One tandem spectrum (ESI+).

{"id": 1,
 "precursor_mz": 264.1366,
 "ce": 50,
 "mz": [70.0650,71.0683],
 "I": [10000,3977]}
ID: Tentative composition C10H22N3O3S+. Another ion of the same compound would help confirm this. The spectrum may be mixed. Observed at 4.9 min.
Assigned peaks: 70.0650: C4H8N+

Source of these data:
Instrument: Thermo Orbitrap Exploris 240
Run type: pooled QC
Sample: material: Bacterial cells
Study: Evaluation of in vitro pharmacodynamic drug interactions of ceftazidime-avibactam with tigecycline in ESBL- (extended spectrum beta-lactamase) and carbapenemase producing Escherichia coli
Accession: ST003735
